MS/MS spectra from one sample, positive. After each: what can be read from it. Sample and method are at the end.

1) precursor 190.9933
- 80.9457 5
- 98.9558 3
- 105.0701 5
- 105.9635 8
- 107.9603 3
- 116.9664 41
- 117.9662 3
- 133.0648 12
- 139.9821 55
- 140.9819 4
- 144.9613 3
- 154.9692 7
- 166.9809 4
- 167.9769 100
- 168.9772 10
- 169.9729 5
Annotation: Likely inorganic or metal-containing ion. Confidence 0.80. RT = 1.8 min

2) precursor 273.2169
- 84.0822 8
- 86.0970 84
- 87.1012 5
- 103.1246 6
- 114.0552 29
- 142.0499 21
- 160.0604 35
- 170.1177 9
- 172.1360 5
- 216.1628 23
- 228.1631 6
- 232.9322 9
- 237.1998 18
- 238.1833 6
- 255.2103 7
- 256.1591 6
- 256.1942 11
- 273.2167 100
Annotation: Likely formula C14H28N2O3 ([M+H]+, ion C14H29N2O3+). Class: Fatty Acyls. A better scan would help confirm this. Confidence 0.91. RT = 2.0 min.
Chance of each structure for C14H28N2O3 [M+H]+: NCCCCCNC(=O)CCCCCCCC(=O)O (in silico), p=0.18 | not listed, p=0.82
Assigned peaks: m/z 86.0970 C5H12N+ | m/z 114.0552 C5H8NO2+ | m/z 142.0499 C6H8NO3+ | m/z 170.1177 C9H16NO2+ | m/z 273.2167 C14H29N2O3+ (precursor)

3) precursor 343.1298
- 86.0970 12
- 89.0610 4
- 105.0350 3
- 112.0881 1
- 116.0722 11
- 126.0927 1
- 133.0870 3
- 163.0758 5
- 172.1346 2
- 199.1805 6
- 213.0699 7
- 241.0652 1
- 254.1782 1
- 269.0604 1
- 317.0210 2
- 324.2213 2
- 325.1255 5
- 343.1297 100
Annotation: Tentative composition C13H24N2NaO5S+. This spectrum alone may not be enough to confirm it. Confidence 0.58. RT = 2.0 min.
Assigned peaks: m/z 86.0970 C5H12N+ | m/z 163.0758 C10H11O2+ | m/z 199.1805 C11H23N2O+ | m/z 213.0699 C9H13N2O2S+ | m/z 241.0652 C10H13N2O3S+ | m/z 343.1297 C13H24N2NaO5S+ (precursor)

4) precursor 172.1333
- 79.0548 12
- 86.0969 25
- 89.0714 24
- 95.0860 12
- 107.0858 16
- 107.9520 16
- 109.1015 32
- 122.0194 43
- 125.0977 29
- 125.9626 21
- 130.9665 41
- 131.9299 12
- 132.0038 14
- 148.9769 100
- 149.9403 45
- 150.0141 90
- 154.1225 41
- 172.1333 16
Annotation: Composition C9H18NO2+; not identified further. Much of the strong signal is not assigned to this ion. RT = 2.0 min

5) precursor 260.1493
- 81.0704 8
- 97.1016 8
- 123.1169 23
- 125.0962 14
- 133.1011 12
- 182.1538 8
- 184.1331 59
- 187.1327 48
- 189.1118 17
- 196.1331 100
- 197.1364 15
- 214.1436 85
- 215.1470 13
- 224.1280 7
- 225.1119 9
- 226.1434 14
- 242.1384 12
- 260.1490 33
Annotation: Tentative composition C12H22NO5+. A better scan would help confirm this. Confidence 0.85. RT = 1.8 min.
Assigned peaks: m/z 81.0704 C6H9+ | m/z 97.1016 C7H13+ | m/z 123.1169 C9H15+ | m/z 125.0962 C8H13O+ | m/z 182.1538 C11H20NO+ loss of CH2O4 | m/z 184.1331 C10H18NO2+ loss of C2H4O3 | m/z 187.1327 C10H19O3+ loss of C2H3NO2 | m/z 189.1118 C9H17O4+ loss of C3H5NO | m/z 196.1331 C11H18NO2+ loss of CH2O2 + H2O | m/z 214.1436 C11H20NO3+ loss of CH2O2 | m/z 224.1280 C12H18NO3+ loss of 2 H2O | m/z 225.1119 C12H17O4+ loss of H2O + NH3 | m/z 242.1384 C12H20NO4+ loss of H2O | m/z 260.1490 C12H22NO5+ (precursor)

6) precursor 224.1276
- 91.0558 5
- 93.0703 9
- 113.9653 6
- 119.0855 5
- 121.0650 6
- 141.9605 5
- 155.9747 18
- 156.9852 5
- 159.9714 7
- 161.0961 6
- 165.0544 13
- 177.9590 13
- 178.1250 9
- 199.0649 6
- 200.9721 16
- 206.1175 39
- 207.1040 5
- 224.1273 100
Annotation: Composition C12H18NO3+; not identified further. RT = 1.8 min

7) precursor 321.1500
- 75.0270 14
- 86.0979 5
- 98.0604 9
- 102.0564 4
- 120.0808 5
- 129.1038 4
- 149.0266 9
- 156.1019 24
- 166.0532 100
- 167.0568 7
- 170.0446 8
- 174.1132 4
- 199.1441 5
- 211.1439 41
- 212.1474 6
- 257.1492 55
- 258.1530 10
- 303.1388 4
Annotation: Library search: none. No confident formula. Small ions: 120.0808 C8H10N+, 98.0604 C5H8NO+. RT = 2.1 min

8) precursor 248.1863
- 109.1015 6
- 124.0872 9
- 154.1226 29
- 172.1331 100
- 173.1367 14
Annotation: Tentative composition C12H26NO4+. Another ion of the same compound would help confirm this. Confidence 0.65. RT = 1.9 min.
Assigned peaks: m/z 109.1015 C8H13+ | m/z 154.1226 C9H16NO+ loss of C3H10O3 | m/z 172.1331 C9H18NO2+ loss of C3H8O2

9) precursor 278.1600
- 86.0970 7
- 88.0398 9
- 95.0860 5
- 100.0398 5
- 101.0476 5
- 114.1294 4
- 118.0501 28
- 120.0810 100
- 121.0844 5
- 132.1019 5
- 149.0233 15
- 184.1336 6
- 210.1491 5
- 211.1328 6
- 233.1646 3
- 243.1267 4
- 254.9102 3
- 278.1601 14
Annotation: Tentative composition C12H24NO6+. Another ion of the same compound would help confirm this. Confidence 0.73. RT = 2.0 min.
Assigned peaks: m/z 86.0970 C5H12N+ | m/z 88.0398 C3H6NO2+ | m/z 95.0860 C7H11+ | m/z 100.0398 C4H6NO2+ | m/z 118.0501 C4H8NO3+ | m/z 120.0810 C8H10N+ | m/z 132.1019 C6H14NO2+ | m/z 149.0233 C8H5O3+ | m/z 184.1336 C10H18NO2+ loss of C2H6O4 | m/z 278.1601 C12H24NO6+ (precursor)

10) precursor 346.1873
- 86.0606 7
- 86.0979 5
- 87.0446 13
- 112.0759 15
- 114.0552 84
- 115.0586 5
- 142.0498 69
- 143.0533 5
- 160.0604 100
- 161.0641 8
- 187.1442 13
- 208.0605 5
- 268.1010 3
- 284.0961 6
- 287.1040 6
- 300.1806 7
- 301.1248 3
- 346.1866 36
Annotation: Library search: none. No confident formula. Small ions: 142.0498 C6H8NO3+, 114.0552 C5H8NO2+, 112.0759 C6H10NO+, 87.0446 C4H7O2+, 86.0606 C4H8NO+. RT = 2.1 min

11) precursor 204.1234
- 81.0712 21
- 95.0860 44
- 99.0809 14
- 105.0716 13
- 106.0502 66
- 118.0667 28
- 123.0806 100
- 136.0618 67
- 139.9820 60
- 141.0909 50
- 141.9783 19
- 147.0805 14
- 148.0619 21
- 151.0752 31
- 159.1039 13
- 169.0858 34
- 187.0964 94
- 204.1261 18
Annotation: Tentative composition C9H18NO4+. Confidence 0.88. RT = 2.0 min.
Assigned peaks: m/z 95.0860 C7H11+ | m/z 99.0809 C6H11O+ | m/z 106.0502 C3H8NO3+ loss of C6H10O | m/z 123.0806 C8H11O+ loss of CH7NO3 | m/z 141.0909 C8H13O2+ loss of CH5NO2 | m/z 151.0752 C9H11O2+ loss of 2 H2O + NH3 | m/z 169.0858 C9H13O3+ loss of H2O + NH3 | m/z 187.0964 C9H15O4+ loss of NH3

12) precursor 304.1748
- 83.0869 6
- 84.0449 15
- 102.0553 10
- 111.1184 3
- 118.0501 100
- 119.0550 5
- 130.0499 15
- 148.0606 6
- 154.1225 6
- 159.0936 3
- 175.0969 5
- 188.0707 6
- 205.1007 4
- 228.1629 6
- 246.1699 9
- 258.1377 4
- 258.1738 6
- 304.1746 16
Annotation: Likely formula C14H25NO6 ([M+H]+, ion C14H26NO6+). Confidence 0.84. RT = 1.9 min.
Assigned peaks: m/z 84.0449 C4H6NO+ | m/z 102.0553 C4H8NO2+ | m/z 118.0501 C4H8NO3+ | m/z 130.0499 C5H8NO3+ | m/z 148.0606 C5H10NO4+ | m/z 154.1225 C9H16NO+ | m/z 175.0969 C8H15O4+ | m/z 188.0707 C11H10NO2+ | m/z 246.1699 C12H24NO4+ loss of C2H2O2 | m/z 304.1746 C14H26NO6+ (precursor)

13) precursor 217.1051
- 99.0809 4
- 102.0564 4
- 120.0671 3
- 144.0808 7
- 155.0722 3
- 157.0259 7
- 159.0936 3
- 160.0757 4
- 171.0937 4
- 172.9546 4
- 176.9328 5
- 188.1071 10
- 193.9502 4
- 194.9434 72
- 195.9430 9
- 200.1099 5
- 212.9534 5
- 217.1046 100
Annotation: Likely inorganic or metal-containing ion. Confidence 0.80. RT = 2.0 min

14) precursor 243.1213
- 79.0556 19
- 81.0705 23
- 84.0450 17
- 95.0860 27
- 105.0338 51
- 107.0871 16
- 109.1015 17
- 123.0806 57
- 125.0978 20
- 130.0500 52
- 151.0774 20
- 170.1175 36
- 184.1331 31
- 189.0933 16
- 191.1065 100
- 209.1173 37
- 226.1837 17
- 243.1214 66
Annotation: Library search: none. No confident formula. Small ions: 170.1175 C9H16NO2+, 123.0806 C8H11O+, 109.1015 C8H13+, 95.0860 C7H11+, 84.0450 C4H6NO+, 81.0705 C6H9+. RT = 2.0 min

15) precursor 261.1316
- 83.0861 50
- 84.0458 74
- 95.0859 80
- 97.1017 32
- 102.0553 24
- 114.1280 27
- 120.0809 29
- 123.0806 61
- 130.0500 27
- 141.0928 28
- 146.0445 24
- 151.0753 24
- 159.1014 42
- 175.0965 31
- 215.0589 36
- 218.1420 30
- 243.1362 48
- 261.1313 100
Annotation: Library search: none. No confident formula. Small ions: 159.1014 C8H15O3+, 123.0806 C8H11O+, 120.0809 C8H10N+, 114.1280 C7H16N+, 102.0553 C4H8NO2+, 97.1017 C7H13+, 95.0859 C7H11+, 83.0861 C6H11+. RT = 2.0 min

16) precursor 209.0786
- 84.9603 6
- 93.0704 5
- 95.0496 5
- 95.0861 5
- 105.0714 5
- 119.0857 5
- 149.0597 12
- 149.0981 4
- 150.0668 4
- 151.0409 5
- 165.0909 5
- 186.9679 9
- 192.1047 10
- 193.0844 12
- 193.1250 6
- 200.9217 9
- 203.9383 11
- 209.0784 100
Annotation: Tentative composition C9H14NaO4+. RT = 2.0 min

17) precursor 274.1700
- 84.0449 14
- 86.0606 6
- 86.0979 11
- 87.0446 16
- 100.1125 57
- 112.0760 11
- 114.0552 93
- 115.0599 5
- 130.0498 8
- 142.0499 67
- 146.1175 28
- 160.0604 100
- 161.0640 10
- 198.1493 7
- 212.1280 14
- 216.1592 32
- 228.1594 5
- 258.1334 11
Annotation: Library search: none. No confident formula. Small ions: 112.0760 C6H10NO+, 100.1125 C6H14N+, 86.0606 C4H8NO+, 84.0449 C4H6NO+. RT = 2.0 min

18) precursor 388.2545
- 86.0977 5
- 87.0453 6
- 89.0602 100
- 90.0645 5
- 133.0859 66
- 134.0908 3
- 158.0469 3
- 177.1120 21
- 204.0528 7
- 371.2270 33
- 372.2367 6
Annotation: Likely Octaethylene glycol, OCCOCCOCCOCCOCCOCCOCCOCCO (C16H34O9, [M+NH4]+). Class: Organooxygen compounds. Confidence 0.89. RT = 1.9 min.
Chance of each structure for C16H34O9 [M+NH4]+: Octaethylene glycol, OCCOCCOCCOCCOCCOCCOCCOCCO, p=0.89 | not listed, p=0.11
Assigned peaks: m/z 89.0602 C4H9O2+ (*CCOCCO) | m/z 177.1120 C8H17O4+ (*CCOCCOCCOCCO) | m/z 371.2270 C16H35O9+ loss of NH3

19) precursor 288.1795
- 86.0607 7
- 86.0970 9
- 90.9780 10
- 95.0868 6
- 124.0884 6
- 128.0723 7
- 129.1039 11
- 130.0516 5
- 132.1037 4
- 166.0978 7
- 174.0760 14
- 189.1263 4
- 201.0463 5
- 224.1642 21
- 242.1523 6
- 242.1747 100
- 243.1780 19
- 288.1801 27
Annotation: Likely formula C14H25NO5 ([M+H]+, ion C14H26NO5+). Class: Carboxylic acids and derivatives. A better scan would help confirm this. Confidence 0.71. RT = 1.8 min.
Chance of each structure for C14H25NO5 [M+H]+: 2-(3-methyloctanoylamino)pentanedioic acid, CCCCCC(C)CC(=O)NC(CCC(=O)O)C(=O)O, p=0.23 | Glu-C9:0, CCCCCCCCC(=O)NC(CCC(=O)O)C(=O)O (in silico), p=0.07 | not listed, p=0.70
Assigned peaks: m/z 86.0607 C4H8NO+ | m/z 86.0970 C5H12N+ | m/z 174.0760 C7H12NO4+ | m/z 224.1642 C13H22NO2+ loss of CH2O2 + H2O | m/z 242.1747 C13H24NO3+ loss of CH2O2 | m/z 288.1801 C14H26NO5+ (precursor)

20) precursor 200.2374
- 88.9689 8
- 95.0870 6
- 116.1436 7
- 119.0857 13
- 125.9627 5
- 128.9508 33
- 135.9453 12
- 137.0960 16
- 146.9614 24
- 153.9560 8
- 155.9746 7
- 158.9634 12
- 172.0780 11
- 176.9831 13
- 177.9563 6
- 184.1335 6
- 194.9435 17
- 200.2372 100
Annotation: Tentative composition C13H30N+. Much of the strong signal is not assigned to this ion. RT = 2.0 min

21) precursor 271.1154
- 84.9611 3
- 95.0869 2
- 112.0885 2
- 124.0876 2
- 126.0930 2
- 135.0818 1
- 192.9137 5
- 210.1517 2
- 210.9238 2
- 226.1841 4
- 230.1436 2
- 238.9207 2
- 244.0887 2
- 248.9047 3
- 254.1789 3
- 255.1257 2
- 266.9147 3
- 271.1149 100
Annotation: Likely inorganic or metal-containing ion. A better scan would help confirm this. Confidence 0.78. RT = 2.1 min

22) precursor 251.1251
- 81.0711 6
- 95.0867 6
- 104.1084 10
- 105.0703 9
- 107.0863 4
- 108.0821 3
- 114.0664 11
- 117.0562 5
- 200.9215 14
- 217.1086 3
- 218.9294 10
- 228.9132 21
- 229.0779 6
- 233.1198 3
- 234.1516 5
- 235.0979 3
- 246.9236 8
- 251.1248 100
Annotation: Tentative composition C12H20NaO4+. A better scan would help confirm this. RT = 1.8 min

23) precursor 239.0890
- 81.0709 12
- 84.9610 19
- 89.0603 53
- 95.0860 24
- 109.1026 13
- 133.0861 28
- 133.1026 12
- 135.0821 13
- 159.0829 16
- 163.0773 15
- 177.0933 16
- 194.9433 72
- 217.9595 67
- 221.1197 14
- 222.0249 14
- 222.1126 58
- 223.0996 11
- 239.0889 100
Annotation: Tentative composition C10H16NaO5+. This spectrum alone may not be enough to confirm it. RT = 2.0 min

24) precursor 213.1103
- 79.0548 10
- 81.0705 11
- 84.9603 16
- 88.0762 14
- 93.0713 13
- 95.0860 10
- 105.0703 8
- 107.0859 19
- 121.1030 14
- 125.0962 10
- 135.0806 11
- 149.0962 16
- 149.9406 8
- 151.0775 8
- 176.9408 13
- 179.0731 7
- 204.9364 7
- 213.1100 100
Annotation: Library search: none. No confident formula. Small ions: 149.0962 C10H13O+, 135.0806 C9H11O+, 125.0962 C8H13O+, 88.0762 C4H10NO+. RT = 1.9 min

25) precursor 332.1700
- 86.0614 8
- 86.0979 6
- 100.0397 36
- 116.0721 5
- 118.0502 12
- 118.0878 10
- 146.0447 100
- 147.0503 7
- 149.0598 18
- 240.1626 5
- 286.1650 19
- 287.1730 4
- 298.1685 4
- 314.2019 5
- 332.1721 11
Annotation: Likely formula C15H25NO7 ([M+H]+, ion C15H26NO7+). Confidence 0.75. RT = 2.0 min.
Assigned peaks: m/z 100.0397 C4H6NO2+ | m/z 118.0502 C4H8NO3+ | m/z 146.0447 C5H8NO4+ | m/z 149.0598 C9H9O2+ | m/z 286.1650 C14H24NO5+ loss of CH2O2 | m/z 332.1721 C15H26NO7+ (precursor)

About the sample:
Species named by the depositors: Homo sapiens
MS platform: Q Exactive
Preparation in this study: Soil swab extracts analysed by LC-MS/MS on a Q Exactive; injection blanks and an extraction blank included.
Treatment: corpse decomposition
Setting: pine forest
Time: 16 days since placement
Health: post rupture
Material: soil beneath corpse left hip
Dataset: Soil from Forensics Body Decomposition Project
